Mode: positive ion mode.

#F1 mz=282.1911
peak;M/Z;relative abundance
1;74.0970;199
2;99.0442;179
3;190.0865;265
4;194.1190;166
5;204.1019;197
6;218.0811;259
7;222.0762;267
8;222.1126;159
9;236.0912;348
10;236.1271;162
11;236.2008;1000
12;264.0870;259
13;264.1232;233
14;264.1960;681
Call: Tentative composition C12H28NO6+. The call may need more than this one scan. Retention time: 158 s.

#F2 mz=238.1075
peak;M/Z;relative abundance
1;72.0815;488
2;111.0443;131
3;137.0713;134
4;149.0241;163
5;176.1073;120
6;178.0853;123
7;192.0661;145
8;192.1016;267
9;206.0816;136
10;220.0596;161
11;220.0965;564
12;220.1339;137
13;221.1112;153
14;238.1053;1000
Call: Losses from the precursor: H2O to 220.0965, CH4O to 206.0816, CH2O2 to 192.1016, C2H6O to 192.0661. Fragments: 220.0965 C12H14NO3+, 206.0816 C11H12NO3+, 192.1016 C11H14NO2+, 192.0661 C10H10NO3+, 149.0241 C8H5O3+, 72.0815 C4H10N+. Ion C12H16NO4+, likely [M+H]+ of C12H15NO4; structure open. (p = 0.83). Retention time: 91 s.

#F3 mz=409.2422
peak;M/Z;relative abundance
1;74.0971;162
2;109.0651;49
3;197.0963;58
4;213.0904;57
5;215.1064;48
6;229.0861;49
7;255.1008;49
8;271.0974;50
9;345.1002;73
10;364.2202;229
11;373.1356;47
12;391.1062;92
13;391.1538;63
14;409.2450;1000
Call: Composition C18H34N4NaO5+; not identified further. This ion alone may not settle the call. Retention time: 151 s.

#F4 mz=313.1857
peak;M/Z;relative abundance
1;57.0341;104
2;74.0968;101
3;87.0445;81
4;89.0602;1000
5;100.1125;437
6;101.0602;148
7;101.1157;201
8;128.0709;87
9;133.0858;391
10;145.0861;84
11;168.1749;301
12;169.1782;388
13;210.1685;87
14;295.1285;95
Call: Main product ions: 133.0858 C6H13O3+, 101.0602 C5H9O2+, 89.0602 C4H9O2+, 57.0341 C3H5O+. Ion C13H29O8+, likely [M+H]+ of C13H28O8; structure open. (p = 0.83). Retention time: 127 s.

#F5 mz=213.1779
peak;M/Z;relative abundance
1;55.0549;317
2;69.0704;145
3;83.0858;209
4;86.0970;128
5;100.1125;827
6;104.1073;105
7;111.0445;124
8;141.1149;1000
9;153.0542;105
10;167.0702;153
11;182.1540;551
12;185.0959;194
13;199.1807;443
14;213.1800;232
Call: No confident match or formula. Retention time: 153 s.

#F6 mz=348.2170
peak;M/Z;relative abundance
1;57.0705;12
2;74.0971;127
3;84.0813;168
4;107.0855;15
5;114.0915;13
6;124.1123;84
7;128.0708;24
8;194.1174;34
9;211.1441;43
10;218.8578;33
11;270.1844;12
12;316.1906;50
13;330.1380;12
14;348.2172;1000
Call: Losses from the precursor: CH4O to 316.1906. Peaks explained: 124.1123 C8H14N+, 84.0813 C5H10N+, 74.0971 C4H12N+. Ion C20H30NO4+, likely [M+H]+ of C20H29NO4; structure open. (p = 0.70). Retention time: 175 s.

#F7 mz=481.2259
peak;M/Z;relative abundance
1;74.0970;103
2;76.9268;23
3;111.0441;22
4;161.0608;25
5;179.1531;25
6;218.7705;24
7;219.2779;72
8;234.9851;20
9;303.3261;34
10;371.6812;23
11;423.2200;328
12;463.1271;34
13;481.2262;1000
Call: Low-mass fragments fit 111.0441 C6H7O2+, 74.0970 C4H12N+. Retention time: 179 s.

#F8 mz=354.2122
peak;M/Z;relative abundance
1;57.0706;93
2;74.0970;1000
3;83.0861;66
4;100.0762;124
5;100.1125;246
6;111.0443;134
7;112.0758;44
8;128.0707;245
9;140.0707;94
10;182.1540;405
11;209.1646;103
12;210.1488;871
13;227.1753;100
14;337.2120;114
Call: Assigned ions: 210.1488 C12H20NO2+, 74.0970 C4H12N+. Tentative composition C15H32NO8+. (p = 0.56). Retention time: 164 s.

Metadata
Source given for the study: environmental samples
Acquired on: Q Exactive
Study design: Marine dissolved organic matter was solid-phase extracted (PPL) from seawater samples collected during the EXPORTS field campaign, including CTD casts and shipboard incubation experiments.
Method: LC-MS/MS positive mode, Q Exactive
Setting: shipboard incubation experiment
Material: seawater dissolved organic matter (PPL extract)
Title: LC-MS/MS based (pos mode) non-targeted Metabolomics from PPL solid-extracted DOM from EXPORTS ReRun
Tags: dom, EXPORTS, Marine Metabolomics
MassIVE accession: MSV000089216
